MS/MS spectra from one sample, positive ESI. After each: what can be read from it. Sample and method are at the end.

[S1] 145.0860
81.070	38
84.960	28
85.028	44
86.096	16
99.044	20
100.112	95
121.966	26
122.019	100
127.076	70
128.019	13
Precursor loses H2O to 127.076, C2H6O to 99.044, CH2O2 + H2O to 81.070. By mass alone: 127.076 C7H11O2+, 99.044 C5H7O2+, 85.028 C4H5O2+, 81.070 C6H9+. Formula: undetermined. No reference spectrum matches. RT 41 s.

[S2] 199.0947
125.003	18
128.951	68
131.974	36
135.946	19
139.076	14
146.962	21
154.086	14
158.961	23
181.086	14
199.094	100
Best ion formula, uncertain: C8H16NaO4+. Another ion of the same compound would help confirm this. Much of the strong signal is not assigned to this ion. RT 41 s.

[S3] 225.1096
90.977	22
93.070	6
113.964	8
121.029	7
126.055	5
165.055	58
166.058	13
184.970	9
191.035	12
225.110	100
Best ion formula, uncertain: C10H18NaO4+. RT 42 s.

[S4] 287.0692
98.060	13	C5H8NO+ loss of C6H7NO4S
138.038	39	C7H8NS+ loss of C4H7NO5
208.883	14
226.894	14
229.064	22	C9H13N2O3S+ loss of C2H2O2
241.064	31	C10H13N2O3S+ loss of CH2O2
259.074	100	C10H15N2O4S+ loss of CO
260.077	15
264.873	15
287.070	27	C11H15N2O5S+ (precursor)
C11H15N2O5S+; most likely C11H14N2O5S as [M+H]+. No structure assigned. A better scan would help confirm this. RT 42 s.

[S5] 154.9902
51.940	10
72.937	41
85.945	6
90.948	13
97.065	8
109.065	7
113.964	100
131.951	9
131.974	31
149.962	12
Reads as inorganic or metal-containing ion. RT 44 s.

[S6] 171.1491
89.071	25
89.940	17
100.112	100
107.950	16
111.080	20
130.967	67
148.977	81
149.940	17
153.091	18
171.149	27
Best ion formula, uncertain: C9H19N2O+. Much of the strong signal is not assigned to this ion. RT 44 s.

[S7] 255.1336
84.081	16	C5H10N+ loss of C7H9NO4
94.065	16	C6H8N+ loss of C6H11NO4
148.112	85	C10H14N+ loss of C2H5NO4
149.115	19
158.096	20	C11H12N+ loss of CH7NO4
175.123	100	C11H15N2+ loss of CH4O4
176.107	8	C11H14NO+ loss of CH5NO3
176.126	16
219.113	10	C12H15N2O2+ loss of 2 H2O
237.123	11	C12H17N2O3+ loss of H2O
Tentatively pyrraline, NC(CCCCn1c(C=O)ccc1CO)C(=O)O (C12H18N2O4, [M+H]+). RT 45 s.
Ranked candidates for C12H18N2O4 [M+H]+: pyrraline, NC(CCCCn1c(C=O)ccc1CO)C(=O)O 0.68; NC(CCCCc1cc(CO)[nH]c1C=O)C(=O)O 0.04; other 0.28

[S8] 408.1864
167.070	100	C9H11O3+
168.074	11
193.086	5	C11H13O3+
211.097	14	C11H15O4+ loss of C6H15NO6
213.123	4
229.107	10	C11H17O5+ loss of C6H13NO5
Tentatively COc1cc(CC(O)CO)cc(OC)c1OC1OC(CO)C(O)C(O)C1O or a related isomer (C17H26O10, [M+NH4]+). RT 45 s.
Ranked candidates for C17H26O10 [M+NH4]+: COc1cc(CC(O)CO)cc(OC)c1OC1OC(CO)C(O)C(O)C1O 0.53; Todatriol glucoside, COc1cc(CC(O)COC2OC(CO)C(O)C(O)C2O)cc(O)c1OC 0.10; COc1cc(CC(O)COC2OC(CO)C(O)C(O)C2O)cc(OC)c1O 0.06; other 0.31

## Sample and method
Species: Homo sapiens
Instrument: Q Exactive
Sample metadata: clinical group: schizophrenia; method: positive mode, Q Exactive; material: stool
Dataset: Schizophrenia and aging study
Tags: Metabolomics, Stool, LC/MS
